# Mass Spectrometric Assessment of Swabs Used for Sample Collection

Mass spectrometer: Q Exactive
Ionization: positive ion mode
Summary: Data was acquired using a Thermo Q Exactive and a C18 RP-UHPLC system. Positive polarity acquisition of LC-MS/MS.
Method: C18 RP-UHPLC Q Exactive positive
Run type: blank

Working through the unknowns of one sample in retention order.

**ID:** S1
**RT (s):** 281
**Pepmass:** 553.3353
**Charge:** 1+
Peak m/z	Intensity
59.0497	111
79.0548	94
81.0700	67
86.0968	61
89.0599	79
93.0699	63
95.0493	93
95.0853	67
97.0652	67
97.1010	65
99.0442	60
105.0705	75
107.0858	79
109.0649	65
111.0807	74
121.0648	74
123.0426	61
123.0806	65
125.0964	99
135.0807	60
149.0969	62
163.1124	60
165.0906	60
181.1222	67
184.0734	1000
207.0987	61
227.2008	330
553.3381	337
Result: Candidate ion formulas, none certain: C30H49O9+, score 0.43. By mass alone: 163.1124 C11H15O+, 135.0807 C9H11O+, 125.0964 C8H13O+, 123.0806 C8H11O+, 121.0648 C8H9O+, 111.0807 C7H11O+, 109.0649 C7H9O+, 107.0858 C8H11+, 105.0705 C8H9+, 99.0442 C5H7O2+, 97.1010 C7H13+, 97.0652 C6H9O+, 95.0853 C7H11+, 95.0493 C6H7O+, 93.0699 C7H9+, 89.0599 C4H9O2+, 86.0968 C5H12N+, 81.0700 C6H9+, 79.0548 C6H7+, 59.0497 C3H7O+.

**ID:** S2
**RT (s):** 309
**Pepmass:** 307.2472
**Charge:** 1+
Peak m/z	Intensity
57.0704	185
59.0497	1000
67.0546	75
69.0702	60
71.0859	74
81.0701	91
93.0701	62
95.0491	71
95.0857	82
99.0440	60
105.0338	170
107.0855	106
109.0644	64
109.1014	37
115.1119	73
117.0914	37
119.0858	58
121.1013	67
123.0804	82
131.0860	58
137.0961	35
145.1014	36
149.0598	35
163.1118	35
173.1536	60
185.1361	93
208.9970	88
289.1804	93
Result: C16H35O5+; most likely C16H34O5 as [M+H]+. No structure assigned. Estimated probability 0.70.
Ranked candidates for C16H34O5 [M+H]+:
  3-[3-[3-(3-butoxypropoxy)propoxy]propoxy]propan-1-ol, CCCCOCCCOCCCOCCCOCCCO (0.05)
  2-[2-[2-(2-butan-2-yloxypropoxy)propoxy]propoxy]propan-1-ol, CCC(C)OC(C)COC(C)COC(C)COC(C)CO (0.04)
  2-[2-[2-(2-butoxypropoxy)propoxy]propoxy]propan-1-ol, CCCCOC(C)COC(C)COC(C)COC(C)CO (0.04)
  not listed (0.87)
Fragment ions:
  57.0704 = C4H9+
  59.0497 = C3H7O+
  67.0546 = C5H7+
  69.0702 = C5H9+
  71.0859 = C5H11+
  81.0701 = C6H9+
  93.0701 = C7H9+
  95.0491 = C6H7O+
  95.0857 = C7H11+
  99.0440 = C5H7O2+
  107.0855 = C8H11+
  109.0644 = C7H9O+
  115.1119 = C7H15O+
  119.0858 = C9H11+
  121.1013 = C9H13+
  123.0804 = C8H11O+
  131.0860 = C10H11+
  173.1536 = C10H21O2+

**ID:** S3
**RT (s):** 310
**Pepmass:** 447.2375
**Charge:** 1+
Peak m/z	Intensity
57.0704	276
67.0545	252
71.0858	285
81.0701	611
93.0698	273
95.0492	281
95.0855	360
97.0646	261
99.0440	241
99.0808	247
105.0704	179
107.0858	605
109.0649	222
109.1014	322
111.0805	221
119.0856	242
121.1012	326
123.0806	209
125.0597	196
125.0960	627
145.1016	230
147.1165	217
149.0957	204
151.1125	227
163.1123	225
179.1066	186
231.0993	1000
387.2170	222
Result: C25H35O7+; most likely C25H34O7 as [M+H]+. No structure assigned. Estimated probability 0.89.
Ranked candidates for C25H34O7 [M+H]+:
  Atranone B, COC1=C(C(C)C)C2CC=C(C)C3OC(C)(O)C4C(=O)OC(=C(C)CCC2(C)OC1=O)C34 (0.43)
  not listed (0.57)
Fragment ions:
  57.0704 = C4H9+
  67.0545 = C5H7+
  71.0858 = C5H11+
  81.0701 = C6H9+
  93.0698 = C7H9+
  95.0492 = C6H7O+
  95.0855 = C7H11+
  97.0646 = C6H9O+
  99.0440 = C5H7O2+
  99.0808 = C6H11O+
  105.0704 = C8H9+
  107.0858 = C8H11+
  109.0649 = C7H9O+
  109.1014 = C8H13+
  111.0805 = C7H11O+
  119.0856 = C9H11+
  121.1012 = C9H13+
  123.0806 = C8H11O+
  125.0597 = C7H9O2+
  125.0960 = C8H13O+
  145.1016 = C11H13+
  147.1165 = C11H15+
  149.0957 = C10H13O+
  151.1125 = C10H15O+
  163.1123 = C11H15O+
  179.1066 = C11H15O2+
  387.2170 = C23H31O5+ loss of C2H4O2

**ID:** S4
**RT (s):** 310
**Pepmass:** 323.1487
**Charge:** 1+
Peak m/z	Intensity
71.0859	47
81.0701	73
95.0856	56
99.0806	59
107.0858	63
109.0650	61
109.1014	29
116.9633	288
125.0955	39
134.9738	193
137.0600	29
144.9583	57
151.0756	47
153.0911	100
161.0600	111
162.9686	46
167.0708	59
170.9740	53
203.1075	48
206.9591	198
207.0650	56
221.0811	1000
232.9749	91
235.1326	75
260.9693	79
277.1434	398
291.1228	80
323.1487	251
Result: C17H23O6+; most likely C17H22O6 as [M+H]+. No structure assigned. Estimated probability 0.71.
Fragment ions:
  71.0859 = C5H11+
  81.0701 = C6H9+
  95.0856 = C7H11+
  99.0806 = C6H11O+
  107.0858 = C8H11+
  109.0650 = C7H9O+
  151.0756 = C9H11O2+
  153.0911 = C9H13O2+
  161.0600 = C10H9O2+
  167.0708 = C9H11O3+
  203.1075 = C13H15O2+
  207.0650 = C11H11O4+
  221.0811 = C12H13O4+
  235.1326 = C14H19O3+ loss of C3H4O3
  277.1434 = C16H21O4+ loss of CH2O2
  291.1228 = C16H19O5+ loss of CH4O
  323.1487 = precursor

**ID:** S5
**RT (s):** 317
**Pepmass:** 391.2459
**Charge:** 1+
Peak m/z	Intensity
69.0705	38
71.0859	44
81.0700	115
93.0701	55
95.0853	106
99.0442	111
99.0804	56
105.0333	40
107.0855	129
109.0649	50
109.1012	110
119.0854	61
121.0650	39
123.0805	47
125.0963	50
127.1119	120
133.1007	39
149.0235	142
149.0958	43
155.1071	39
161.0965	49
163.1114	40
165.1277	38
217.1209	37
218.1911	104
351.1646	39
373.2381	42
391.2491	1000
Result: Candidate ion formulas, none certain: C21H36NaO5+, score 0.09. By mass alone: 165.1277 C11H17O+, 155.1071 C9H15O2+, 133.1007 C10H13+, 127.1119 C8H15O+, 125.0963 C8H13O+, 123.0805 C8H11O+, 121.0650 C8H9O+, 119.0854 C9H11+, 109.1012 C8H13+, 109.0649 C7H9O+, 107.0855 C8H11+, 99.0804 C6H11O+, 99.0442 C5H7O2+, 95.0853 C7H11+, 93.0701 C7H9+, 81.0700 C6H9+, 71.0859 C5H11+, 69.0705 C5H9+.

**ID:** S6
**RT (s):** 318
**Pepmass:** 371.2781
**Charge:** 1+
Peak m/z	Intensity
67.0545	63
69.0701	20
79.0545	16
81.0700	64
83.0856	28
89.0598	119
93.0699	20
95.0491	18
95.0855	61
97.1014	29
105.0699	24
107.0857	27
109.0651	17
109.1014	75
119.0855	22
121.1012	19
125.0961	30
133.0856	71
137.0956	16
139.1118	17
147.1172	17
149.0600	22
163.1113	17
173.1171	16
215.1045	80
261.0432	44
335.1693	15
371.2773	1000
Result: Ion formula probably C21H39O5+. This ion alone may not settle the call. Estimated probability 0.65.
Fragment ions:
  67.0545 = C5H7+
  69.0701 = C5H9+
  79.0545 = C6H7+
  81.0700 = C6H9+
  83.0856 = C6H11+
  93.0699 = C7H9+
  95.0491 = C6H7O+
  95.0855 = C7H11+
  97.1014 = C7H13+
  105.0699 = C8H9+
  107.0857 = C8H11+
  109.0651 = C7H9O+
  109.1014 = C8H13+
  119.0855 = C9H11+
  121.1012 = C9H13+
  125.0961 = C8H13O+
  137.0956 = C9H13O+
  139.1118 = C9H15O+
  147.1172 = C11H15+
  149.0600 = C9H9O2+
  163.1113 = C11H15O+
  173.1171 = C9H17O3+
  371.2773 = precursor

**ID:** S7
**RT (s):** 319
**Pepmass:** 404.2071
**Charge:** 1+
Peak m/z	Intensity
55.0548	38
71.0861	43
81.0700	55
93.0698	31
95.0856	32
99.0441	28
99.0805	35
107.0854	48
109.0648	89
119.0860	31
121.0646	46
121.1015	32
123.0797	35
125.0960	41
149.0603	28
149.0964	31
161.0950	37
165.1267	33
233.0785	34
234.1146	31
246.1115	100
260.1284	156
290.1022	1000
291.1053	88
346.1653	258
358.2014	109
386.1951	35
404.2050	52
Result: Candidate ion formulas, none certain: C22H30NO6+, score 0.90. The first would be C22H29NO6 as [M+H]+. If C22H30NO6+: fragments: 358.2014 C21H28NO4+, 346.1653 C19H24NO5+, 290.1022 C15H16NO5+, 260.1284 C15H18NO3+, 125.0960 C8H13O+, 121.0646 C8H9O+, 109.0648 C7H9O+, 107.0854 C8H11+, 81.0700 C6H9+, 71.0861 C5H11+. Neutral losses: CH2O2 to 358.2014.

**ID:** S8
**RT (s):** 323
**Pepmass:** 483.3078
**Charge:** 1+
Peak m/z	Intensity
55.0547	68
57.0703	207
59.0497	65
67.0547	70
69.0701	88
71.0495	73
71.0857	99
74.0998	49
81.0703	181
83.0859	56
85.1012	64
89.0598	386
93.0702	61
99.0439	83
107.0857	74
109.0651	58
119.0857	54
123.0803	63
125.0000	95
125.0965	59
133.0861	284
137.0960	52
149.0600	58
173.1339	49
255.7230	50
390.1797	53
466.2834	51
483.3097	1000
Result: Ion formula probably C28H44NaO5+. This ion alone may not settle the call. Estimated probability 0.81.
Fragment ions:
  55.0547 = C4H7+
  57.0703 = C4H9+
  59.0497 = C3H7O+
  67.0547 = C5H7+
  69.0701 = C5H9+
  71.0495 = C4H7O+
  71.0857 = C5H11+
  81.0703 = C6H9+
  83.0859 = C6H11+
  85.1012 = C6H13+
  93.0702 = C7H9+
  99.0439 = C5H7O2+
  107.0857 = C8H11+
  109.0651 = C7H9O+
  119.0857 = C9H11+
  123.0803 = C8H11O+
  125.0965 = C8H13O+
  137.0960 = C9H13O+
  149.0600 = C9H9O2+
  483.3097 = precursor

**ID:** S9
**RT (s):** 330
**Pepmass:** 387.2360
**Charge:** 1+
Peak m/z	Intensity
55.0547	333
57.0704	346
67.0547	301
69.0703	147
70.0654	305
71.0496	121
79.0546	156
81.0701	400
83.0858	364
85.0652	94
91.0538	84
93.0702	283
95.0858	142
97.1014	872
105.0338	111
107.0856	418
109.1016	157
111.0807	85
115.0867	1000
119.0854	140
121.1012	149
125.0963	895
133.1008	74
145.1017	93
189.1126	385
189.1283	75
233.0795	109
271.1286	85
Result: By mass alone: 145.1017 C11H13+, 133.1008 C10H13+, 125.0963 C8H13O+, 121.1012 C9H13+, 119.0854 C9H11+, 115.0867 C5H11N2O+, 111.0807 C7H11O+, 109.1016 C8H13+, 107.0856 C8H11+, 97.1014 C7H13+, 95.0858 C7H11+, 93.0702 C7H9+, 91.0538 C7H7+, 85.0652 C5H9O+, 83.0858 C6H11+, 81.0701 C6H9+, 79.0546 C6H7+, 71.0496 C4H7O+, 70.0654 C4H8N+, 69.0703 C5H9+, 67.0547 C5H7+, 57.0704 C4H9+, 55.0547 C4H7+. Often a marker: 70.0654 (proline immonium); isomers are possible.

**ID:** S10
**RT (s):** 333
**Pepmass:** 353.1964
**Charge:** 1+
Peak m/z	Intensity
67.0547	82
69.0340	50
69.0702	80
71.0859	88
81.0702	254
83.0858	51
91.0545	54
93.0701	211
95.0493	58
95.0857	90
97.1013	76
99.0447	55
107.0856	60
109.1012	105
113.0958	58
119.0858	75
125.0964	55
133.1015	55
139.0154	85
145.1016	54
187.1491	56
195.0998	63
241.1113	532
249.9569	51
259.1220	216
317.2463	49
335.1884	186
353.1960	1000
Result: By mass alone: 145.1016 C11H13+, 133.1015 C10H13+, 125.0964 C8H13O+, 119.0858 C9H11+, 109.1012 C8H13+, 107.0856 C8H11+, 99.0447 C5H7O2+, 97.1013 C7H13+, 95.0857 C7H11+, 95.0493 C6H7O+, 93.0701 C7H9+, 91.0545 C7H7+, 83.0858 C6H11+, 81.0702 C6H9+, 71.0859 C5H11+, 69.0702 C5H9+, 69.0340 C4H5O+, 67.0547 C5H7+.

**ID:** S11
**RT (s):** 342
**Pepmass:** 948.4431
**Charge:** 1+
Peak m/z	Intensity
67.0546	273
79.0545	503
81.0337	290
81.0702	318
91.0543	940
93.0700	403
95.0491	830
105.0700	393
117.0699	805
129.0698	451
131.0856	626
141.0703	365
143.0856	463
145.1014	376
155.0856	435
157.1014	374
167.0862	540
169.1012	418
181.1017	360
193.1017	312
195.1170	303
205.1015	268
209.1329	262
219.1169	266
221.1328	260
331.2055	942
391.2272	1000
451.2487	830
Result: By mass alone: 169.1012 C13H13+, 167.0862 C13H11+, 157.1014 C12H13+, 155.0856 C12H11+, 145.1014 C11H13+, 143.0856 C11H11+, 141.0703 C11H9+, 131.0856 C10H11+, 129.0698 C10H9+, 117.0699 C9H9+, 105.0700 C8H9+, 95.0491 C6H7O+, 93.0700 C7H9+, 91.0543 C7H7+, 81.0702 C6H9+, 81.0337 C5H5O+, 79.0545 C6H7+, 67.0546 C5H7+. Often a marker: 91.0543 (benzyl or tropylium); isomers are possible.

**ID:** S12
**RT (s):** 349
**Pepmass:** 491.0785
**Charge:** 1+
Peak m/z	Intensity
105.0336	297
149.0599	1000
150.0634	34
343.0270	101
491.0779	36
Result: Candidate ion formulas, none certain: C18H23N2O10S2+, score 0.30.

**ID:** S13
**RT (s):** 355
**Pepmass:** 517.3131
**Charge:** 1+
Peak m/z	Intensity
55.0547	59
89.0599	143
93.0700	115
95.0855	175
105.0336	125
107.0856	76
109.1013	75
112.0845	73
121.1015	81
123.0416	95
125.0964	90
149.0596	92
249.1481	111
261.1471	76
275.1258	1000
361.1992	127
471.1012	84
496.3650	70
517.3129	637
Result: Candidate ion formulas, none certain: C28H46NaO7+, score 0.58. The first would be C28H46O7 as [M+Na]+. If C28H46NaO7+: peaks explained: 361.1992 C19H30NaO5+, 275.1258 C14H20NaO4+, 261.1471 C14H22NaO3+, 249.1481 C15H21O3+, 149.0596 C9H9O2+, 125.0964 C8H13O+, 123.0416 C5H8NaO2+, 121.1015 C9H13+, 109.1013 C8H13+, 107.0856 C8H11+, 105.0336 C7H5O+, 95.0855 C7H11+, 93.0700 C7H9+, 55.0547 C4H7+.

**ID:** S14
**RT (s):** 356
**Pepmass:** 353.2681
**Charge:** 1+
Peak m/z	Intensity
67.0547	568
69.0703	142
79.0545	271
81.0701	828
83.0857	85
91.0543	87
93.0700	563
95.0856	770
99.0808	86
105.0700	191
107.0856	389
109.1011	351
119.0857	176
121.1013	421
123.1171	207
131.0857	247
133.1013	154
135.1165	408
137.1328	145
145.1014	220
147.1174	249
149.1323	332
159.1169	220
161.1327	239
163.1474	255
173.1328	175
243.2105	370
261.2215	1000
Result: Tentatively the lipid MG 18:3 (C21H36O4, [M+H]+). Estimated probability 0.57.
Fragment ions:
  67.0547 = C5H7+
  69.0703 = C5H9+
  79.0545 = C6H7+
  81.0701 = C6H9+
  83.0857 = C6H11+
  91.0543 = C7H7+
  93.0700 = C7H9+
  95.0856 = C7H11+
  99.0808 = C6H11O+
  105.0700 = C8H9+
  107.0856 = C8H11+
  109.1011 = C8H13+
  119.0857 = C9H11+
  121.1013 = C9H13+
  123.1171 = C9H15+
  131.0857 = C10H11+
  133.1013 = C10H13+
  135.1165 = C10H15+
  137.1328 = C10H17+
  145.1014 = C11H13+
  147.1174 = C11H15+
  149.1323 = C11H17+
  159.1169 = C12H15+
  161.1327 = C12H17+
  163.1474 = C12H19+
  173.1328 = C13H17+
  243.2105 = C18H27+
  261.2215 = C18H29O+ loss of C3H8O3

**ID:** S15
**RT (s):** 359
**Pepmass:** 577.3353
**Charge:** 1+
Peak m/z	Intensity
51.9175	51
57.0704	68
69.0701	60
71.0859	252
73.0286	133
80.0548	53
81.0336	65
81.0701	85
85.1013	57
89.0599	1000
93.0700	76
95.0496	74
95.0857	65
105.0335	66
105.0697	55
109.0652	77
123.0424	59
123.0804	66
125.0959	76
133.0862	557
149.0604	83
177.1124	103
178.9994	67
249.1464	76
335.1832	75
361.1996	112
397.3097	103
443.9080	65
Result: Ion formula probably C28H45N6O7+. The call may need more than this one scan. Estimated probability 0.59.
Ranked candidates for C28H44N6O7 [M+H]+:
  CC(N)C(=O)N1CCCC1C(=O)N1CCCC1C(=O)NC(C(=O)N1CCCC1C(=O)N1CCCC1C(=O)O)C(C)C (in silico) (0.10)
  not listed (0.90)
Fragment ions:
  57.0704 = C4H9+
  69.0701 = C5H9+
  71.0859 = C5H11+
  73.0286 = C3H5O2+
  81.0336 = C5H5O+
  81.0701 = C6H9+
  85.1013 = C6H13+
  93.0700 = C7H9+
  95.0496 = C6H7O+
  95.0857 = C7H11+
  105.0335 = C7H5O+
  105.0697 = C8H9+
  109.0652 = C7H9O+
  123.0804 = C8H11O+
  125.0959 = C8H13O+
  149.0604 = C9H9O2+
  249.1464 = C11H17N6O+
  335.1832 = C15H23N6O3+

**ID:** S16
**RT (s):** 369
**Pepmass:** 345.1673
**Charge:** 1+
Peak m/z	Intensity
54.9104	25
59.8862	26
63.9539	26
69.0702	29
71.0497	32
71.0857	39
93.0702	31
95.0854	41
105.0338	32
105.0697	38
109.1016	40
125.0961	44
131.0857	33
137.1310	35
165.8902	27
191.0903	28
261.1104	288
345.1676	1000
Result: C18H26NaO5+; most likely C18H26O5 as [M+Na]+. No structure assigned. Estimated probability 0.84.
Fragment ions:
  69.0702 = C5H9+
  71.0497 = C4H7O+
  71.0857 = C5H11+
  93.0702 = C7H9+
  95.0854 = C7H11+
  105.0338 = C7H5O+
  105.0697 = C8H9+
  109.1016 = C8H13+
  125.0961 = C8H13O+
  131.0857 = C10H11+
  261.1104 = C13H18NaO4+ loss of C5H8O
  345.1676 = precursor

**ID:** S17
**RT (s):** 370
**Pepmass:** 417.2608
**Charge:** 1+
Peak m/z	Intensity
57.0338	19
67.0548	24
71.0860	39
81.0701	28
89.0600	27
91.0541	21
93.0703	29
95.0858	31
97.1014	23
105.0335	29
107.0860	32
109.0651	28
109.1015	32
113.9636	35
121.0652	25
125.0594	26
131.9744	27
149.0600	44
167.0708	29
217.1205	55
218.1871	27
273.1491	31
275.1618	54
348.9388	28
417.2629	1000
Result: C20H42KO6+; most likely C20H42O6 as [M+K]+. No structure assigned. Likely class: Organooxygen compounds. This ion alone may not settle the call. Estimated probability 0.87.
Fragment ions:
  57.0338 = C3H5O+
  67.0548 = C5H7+
  71.0860 = C5H11+
  81.0701 = C6H9+
  89.0600 = C4H9O2+
  91.0541 = C7H7+
  93.0703 = C7H9+
  95.0858 = C7H11+
  97.1014 = C7H13+
  105.0335 = C7H5O+
  107.0860 = C8H11+
  109.0651 = C7H9O+
  109.1015 = C8H13+
  121.0652 = C8H9O+
  125.0594 = C7H9O2+
  417.2629 = precursor

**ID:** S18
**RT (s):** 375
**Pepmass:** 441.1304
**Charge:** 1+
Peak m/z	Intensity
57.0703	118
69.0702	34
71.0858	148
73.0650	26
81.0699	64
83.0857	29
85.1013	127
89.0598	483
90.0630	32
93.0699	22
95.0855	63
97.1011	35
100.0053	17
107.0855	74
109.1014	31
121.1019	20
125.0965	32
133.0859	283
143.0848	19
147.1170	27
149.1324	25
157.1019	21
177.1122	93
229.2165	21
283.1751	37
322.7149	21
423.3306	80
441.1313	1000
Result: Candidate ion formulas, none certain: C25H22NaO6+, score 0.21. By mass alone: 149.1324 C11H17+, 147.1170 C11H15+, 133.0859 C6H13O3+, 125.0965 C8H13O+, 109.1014 C8H13+, 107.0855 C8H11+, 97.1011 C7H13+, 95.0855 C7H11+, 89.0598 C4H9O2+, 85.1013 C6H13+, 83.0857 C6H11+, 81.0699 C6H9+, 73.0650 C4H9O+, 71.0858 C5H11+, 69.0702 C5H9+, 57.0703 C4H9+. Often a marker: 133.0859 (polyethylene glycol unit), 89.0598 (polyethylene glycol unit); isomers are possible.

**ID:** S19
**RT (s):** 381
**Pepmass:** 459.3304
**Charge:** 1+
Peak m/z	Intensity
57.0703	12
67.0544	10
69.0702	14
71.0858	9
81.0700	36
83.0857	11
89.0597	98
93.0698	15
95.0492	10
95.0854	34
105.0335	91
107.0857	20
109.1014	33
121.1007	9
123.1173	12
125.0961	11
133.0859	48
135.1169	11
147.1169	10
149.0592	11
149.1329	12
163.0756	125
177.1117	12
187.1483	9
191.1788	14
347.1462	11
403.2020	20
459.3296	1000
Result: Ion formula probably C23H48NaO7+. This ion alone may not settle the call. Estimated probability 0.50.
Fragment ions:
  57.0703 = C4H9+
  67.0544 = C5H7+
  69.0702 = C5H9+
  71.0858 = C5H11+
  81.0700 = C6H9+
  83.0857 = C6H11+
  89.0597 = C4H9O2+
  93.0698 = C7H9+
  95.0492 = C6H7O+
  95.0854 = C7H11+
  105.0335 = C7H5O+
  107.0857 = C8H11+
  109.1014 = C8H13+
  121.1007 = C9H13+
  123.1173 = C9H15+
  125.0961 = C8H13O+
  133.0859 = C6H13O3+
  135.1169 = C10H15+
  147.1169 = C11H15+
  149.0592 = C9H9O2+
  149.1329 = C11H17+
  163.0756 = C10H11O2+
  177.1117 = C8H17O4+
  187.1483 = C14H19+
  191.1788 = C14H23+
  459.3296 = precursor
